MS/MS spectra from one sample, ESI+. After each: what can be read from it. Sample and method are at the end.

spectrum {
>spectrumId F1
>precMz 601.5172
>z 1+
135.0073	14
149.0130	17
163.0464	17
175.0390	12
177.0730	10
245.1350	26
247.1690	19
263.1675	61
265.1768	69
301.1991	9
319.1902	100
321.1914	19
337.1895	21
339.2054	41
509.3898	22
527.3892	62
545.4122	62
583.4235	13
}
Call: Tentative composition C39H69O4+. This scan alone may not settle the call. Much of the strong signal is not assigned to this ion. RT = 1661 s

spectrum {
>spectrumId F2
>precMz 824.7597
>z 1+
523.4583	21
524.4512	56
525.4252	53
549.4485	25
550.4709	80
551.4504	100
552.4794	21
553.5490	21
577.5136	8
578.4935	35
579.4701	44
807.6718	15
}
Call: Tentative composition C51H100NO6+. The selected precursor is its M+2 isotope peak. RT = 1657 s

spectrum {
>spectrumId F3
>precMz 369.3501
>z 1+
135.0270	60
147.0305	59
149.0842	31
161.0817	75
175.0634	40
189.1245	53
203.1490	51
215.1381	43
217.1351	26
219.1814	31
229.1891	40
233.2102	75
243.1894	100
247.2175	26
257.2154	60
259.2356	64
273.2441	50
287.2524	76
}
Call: Ion formula C27H45+; adduct and structure open. This scan alone may not settle the call. Much of the strong signal is not assigned to this ion. RT = 1667 s

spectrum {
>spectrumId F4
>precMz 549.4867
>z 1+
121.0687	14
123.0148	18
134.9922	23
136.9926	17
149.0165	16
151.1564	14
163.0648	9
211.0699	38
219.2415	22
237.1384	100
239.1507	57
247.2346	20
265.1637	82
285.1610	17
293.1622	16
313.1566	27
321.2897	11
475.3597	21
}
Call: Ion formula C35H65O4+; adduct and structure open. This scan alone may not settle the call. Much of the strong signal is not assigned to this ion. RT = 1657 s

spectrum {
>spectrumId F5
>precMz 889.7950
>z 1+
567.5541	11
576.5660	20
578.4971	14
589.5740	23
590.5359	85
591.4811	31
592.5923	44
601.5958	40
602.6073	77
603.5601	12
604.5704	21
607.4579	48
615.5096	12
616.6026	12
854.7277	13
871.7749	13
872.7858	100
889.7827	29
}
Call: Tentative composition C55H105N2O6+. This ion alone may not settle the call. RT = 1663 s

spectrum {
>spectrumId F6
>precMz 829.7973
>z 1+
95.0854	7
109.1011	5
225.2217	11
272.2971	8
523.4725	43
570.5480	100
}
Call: Fragments with one fitting formula: 109.1011 C8H13+, 95.0854 C7H11+. RT = 1662 s

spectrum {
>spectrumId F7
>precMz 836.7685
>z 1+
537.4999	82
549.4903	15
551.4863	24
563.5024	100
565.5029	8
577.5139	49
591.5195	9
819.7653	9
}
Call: C52H102NO6+; most likely C52H98O6 as [M+NH4]+. No structure assigned. RT = 1671 s

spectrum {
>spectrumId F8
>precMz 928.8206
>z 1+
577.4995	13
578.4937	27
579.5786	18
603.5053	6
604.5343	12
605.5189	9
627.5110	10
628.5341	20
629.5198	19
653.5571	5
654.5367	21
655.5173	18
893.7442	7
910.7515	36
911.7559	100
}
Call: Ion formula C59H108NO6+; adduct and structure open. The selected precursor is its M+2 isotope peak. RT = 1673 s

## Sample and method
MS platform: LTQ Velos ETD
Run type: pooled QC
Method: LC-MS/MS lipidomics positive mode
Data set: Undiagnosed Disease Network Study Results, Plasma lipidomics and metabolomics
